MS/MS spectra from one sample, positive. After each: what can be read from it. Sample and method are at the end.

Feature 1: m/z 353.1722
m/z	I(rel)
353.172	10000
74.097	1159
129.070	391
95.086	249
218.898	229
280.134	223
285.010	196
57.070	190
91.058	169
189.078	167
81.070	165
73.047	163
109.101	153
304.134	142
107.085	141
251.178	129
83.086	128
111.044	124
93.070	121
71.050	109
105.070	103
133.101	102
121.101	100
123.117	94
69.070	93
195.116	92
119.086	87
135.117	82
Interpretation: The ion is C20H26NaO4+. This ion alone may not settle the call. RT 7.9 min.

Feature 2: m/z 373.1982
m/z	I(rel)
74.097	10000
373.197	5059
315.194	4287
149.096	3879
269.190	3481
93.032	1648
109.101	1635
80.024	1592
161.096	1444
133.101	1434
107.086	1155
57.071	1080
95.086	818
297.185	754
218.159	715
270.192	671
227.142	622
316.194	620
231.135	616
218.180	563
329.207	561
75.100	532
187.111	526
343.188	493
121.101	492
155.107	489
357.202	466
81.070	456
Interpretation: Fragment formulas: 315.194 C18H28NaO3+, 149.096 C10H13O+. Best ion formula, uncertain: C20H30NaO5+. (p = 0.60). RT 7.7 min.

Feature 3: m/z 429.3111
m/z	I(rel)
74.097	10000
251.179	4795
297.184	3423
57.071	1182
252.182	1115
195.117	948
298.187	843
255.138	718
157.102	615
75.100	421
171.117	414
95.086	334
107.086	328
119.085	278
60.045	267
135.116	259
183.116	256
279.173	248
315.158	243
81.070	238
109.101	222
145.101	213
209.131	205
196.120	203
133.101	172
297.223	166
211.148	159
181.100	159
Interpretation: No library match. No formula scored well. By mass alone: 157.102 C12H13+, 74.097 C4H12N+. RT 7.7 min.

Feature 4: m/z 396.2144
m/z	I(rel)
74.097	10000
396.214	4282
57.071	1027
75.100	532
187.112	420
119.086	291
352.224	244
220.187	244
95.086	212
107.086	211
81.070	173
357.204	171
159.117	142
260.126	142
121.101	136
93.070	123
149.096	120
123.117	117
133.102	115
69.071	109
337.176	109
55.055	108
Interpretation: Ion C22H31NNaO4+, likely [M+Na]+ of C22H31NO4; structure open. This scan alone may not settle the call. (p = 0.77). RT 7.8 min.

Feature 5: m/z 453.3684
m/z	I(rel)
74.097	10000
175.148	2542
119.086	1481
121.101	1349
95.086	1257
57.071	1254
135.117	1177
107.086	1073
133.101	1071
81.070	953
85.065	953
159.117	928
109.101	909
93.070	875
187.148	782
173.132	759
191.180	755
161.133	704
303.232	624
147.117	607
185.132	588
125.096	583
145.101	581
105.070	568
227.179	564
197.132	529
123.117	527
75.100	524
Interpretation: Best ion formula, uncertain: C26H49N2O4+. This ion alone may not settle the call. (p = 0.78). RT 7.7 min.

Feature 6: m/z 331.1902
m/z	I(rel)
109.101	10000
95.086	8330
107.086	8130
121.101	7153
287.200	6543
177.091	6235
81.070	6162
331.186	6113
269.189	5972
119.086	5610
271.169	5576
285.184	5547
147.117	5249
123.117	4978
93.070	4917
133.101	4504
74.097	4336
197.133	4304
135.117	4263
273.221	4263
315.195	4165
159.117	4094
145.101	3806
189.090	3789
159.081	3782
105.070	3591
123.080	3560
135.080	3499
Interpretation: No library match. No formula scored well. Precursor loses CO2 to 287.200, CH2O2 to 285.184, C2H4O2 to 271.169. By mass alone: 109.101 C8H13+, 107.086 C8H11+, 95.086 C7H11+. RT 7.8 min.

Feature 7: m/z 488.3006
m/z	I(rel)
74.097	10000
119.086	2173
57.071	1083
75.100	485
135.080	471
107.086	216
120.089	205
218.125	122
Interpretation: Best ion formula, uncertain: C28H42NO6+. This scan alone may not settle the call. (p = 0.82). RT 7.8 min.

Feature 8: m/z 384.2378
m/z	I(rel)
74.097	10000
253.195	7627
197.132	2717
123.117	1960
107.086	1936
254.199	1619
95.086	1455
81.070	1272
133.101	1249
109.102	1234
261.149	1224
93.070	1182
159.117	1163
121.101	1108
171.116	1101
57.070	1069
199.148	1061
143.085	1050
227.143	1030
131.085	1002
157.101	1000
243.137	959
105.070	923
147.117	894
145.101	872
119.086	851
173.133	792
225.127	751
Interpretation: Assigned ions: 253.195 C19H25+, 197.132 C15H17+, 107.086 C8H11+, 95.086 C7H11+. Best ion formula, uncertain: C20H34NO6+. (p = 0.79). RT 7.8 min.

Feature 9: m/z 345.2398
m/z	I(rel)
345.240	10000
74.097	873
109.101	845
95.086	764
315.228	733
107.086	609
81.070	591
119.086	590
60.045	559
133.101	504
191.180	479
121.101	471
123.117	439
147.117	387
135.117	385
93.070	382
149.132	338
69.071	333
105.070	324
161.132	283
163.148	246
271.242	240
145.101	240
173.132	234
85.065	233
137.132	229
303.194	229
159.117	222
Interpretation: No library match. No formula scored well. Precursor loses C3H6 to 303.194. By mass alone: 109.101 C8H13+, 95.086 C7H11+, 74.097 C4H12N+. RT 7.7 min.

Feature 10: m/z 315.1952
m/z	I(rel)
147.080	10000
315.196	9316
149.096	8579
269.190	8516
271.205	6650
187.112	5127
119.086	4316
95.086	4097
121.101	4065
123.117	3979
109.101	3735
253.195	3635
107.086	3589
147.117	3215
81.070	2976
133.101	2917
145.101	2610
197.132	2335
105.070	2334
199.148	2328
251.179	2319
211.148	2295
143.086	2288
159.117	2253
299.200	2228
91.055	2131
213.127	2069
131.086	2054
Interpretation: Ion C20H27O3+, likely [M+H]+ of C20H26O3; structure open. (p = 0.72). RT 7.7 min.

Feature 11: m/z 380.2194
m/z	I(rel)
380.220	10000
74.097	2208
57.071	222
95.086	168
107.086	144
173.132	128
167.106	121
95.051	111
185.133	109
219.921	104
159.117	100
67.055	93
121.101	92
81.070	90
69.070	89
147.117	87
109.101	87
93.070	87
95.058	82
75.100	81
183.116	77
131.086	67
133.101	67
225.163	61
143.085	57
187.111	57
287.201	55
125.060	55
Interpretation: Ion C22H31NNaO3+, likely [M+Na]+ of C22H31NO3; structure open. Class: Prenol lipids. This ion alone may not settle the call. (p = 0.82). RT 7.9 min.

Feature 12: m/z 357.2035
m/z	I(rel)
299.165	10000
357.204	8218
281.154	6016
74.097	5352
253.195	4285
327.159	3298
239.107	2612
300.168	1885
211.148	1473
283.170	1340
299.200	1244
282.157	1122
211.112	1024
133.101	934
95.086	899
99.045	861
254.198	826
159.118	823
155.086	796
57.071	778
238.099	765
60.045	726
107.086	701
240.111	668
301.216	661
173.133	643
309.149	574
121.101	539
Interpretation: Fragments: 283.170 C19H23O2+, 253.195 C19H25+, 211.148 C16H19+. Ion C20H30NaO4+, likely [M+Na]+ of C20H30O4; structure open. RT 7.9 min.

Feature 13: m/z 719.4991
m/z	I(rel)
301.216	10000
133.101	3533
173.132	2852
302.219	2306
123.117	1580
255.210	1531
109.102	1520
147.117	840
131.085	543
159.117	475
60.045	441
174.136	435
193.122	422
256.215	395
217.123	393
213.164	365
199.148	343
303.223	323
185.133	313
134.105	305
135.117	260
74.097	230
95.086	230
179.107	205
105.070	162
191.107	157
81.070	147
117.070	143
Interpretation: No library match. No formula scored well. By mass alone: 109.102 C8H13+. RT 7.7 min.

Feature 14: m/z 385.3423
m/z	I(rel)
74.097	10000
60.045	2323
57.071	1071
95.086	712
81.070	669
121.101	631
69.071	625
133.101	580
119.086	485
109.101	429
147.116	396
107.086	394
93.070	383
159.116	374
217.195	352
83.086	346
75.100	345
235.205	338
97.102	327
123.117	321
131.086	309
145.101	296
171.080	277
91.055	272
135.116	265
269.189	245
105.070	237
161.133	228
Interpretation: Best ion formula, uncertain: C22H45N2O3+. This ion alone may not settle the call. (p = 0.71). RT 7.9 min.

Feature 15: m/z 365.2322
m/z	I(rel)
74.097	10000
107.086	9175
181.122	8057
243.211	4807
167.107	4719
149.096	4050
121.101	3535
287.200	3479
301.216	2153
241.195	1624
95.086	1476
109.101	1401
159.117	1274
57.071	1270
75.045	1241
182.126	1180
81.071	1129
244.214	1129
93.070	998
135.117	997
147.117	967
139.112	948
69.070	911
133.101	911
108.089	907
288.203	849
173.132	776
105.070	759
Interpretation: Ion C21H33O5+, likely [M+H]+ of C21H32O5; structure open. (p = 0.78). RT 7.9 min.

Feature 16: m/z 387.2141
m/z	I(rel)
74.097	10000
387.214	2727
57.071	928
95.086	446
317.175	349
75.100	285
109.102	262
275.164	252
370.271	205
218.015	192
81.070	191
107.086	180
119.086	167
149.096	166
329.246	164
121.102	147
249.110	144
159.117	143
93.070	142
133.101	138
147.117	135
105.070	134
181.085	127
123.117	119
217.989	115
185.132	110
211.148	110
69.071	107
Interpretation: Fragments: 95.086 C7H11+, 57.071 C4H9+. Ion C21H32NaO5+, likely [M+Na]+ of C21H32O5; structure open. Much of the strong signal is not assigned to this ion. RT 7.9 min.

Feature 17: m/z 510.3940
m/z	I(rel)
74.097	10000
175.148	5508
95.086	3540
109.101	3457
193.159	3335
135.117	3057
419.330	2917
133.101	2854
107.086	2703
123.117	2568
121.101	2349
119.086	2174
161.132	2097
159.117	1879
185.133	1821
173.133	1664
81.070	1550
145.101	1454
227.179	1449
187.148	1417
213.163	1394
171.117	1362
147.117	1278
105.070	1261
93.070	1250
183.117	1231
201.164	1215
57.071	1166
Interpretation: Best ion formula, uncertain: C33H52NO3+. This ion alone may not settle the call. (p = 0.89). RT 8.0 min.

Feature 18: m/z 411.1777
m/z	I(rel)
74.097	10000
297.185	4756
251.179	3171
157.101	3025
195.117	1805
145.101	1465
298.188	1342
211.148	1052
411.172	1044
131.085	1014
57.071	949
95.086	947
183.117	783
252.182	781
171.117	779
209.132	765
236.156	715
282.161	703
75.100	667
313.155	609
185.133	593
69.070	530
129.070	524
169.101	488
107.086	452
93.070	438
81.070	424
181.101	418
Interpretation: Best ion formula, uncertain: C22H28NaO6+. This scan alone may not settle the call. (p = 0.81). RT 7.9 min.

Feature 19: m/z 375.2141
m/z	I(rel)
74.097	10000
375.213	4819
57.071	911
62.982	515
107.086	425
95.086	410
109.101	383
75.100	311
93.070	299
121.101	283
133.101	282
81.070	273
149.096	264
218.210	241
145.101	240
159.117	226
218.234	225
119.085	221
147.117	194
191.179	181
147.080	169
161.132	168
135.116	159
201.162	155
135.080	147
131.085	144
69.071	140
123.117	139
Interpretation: The ion is C20H32NaO5+. This scan alone may not settle the call. Much of the strong signal is not assigned to this ion. RT 7.9 min.

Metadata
Source given for the study: environmental samples
Instrument: Q Exactive HF
Preparation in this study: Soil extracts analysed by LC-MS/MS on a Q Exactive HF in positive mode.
Method: positive mode LC-MS/MS, Q Exactive HF
Setting: forest
Material: forest soil
Project: Tuebingen Forest Soil Meta-Metabolome
MassIVE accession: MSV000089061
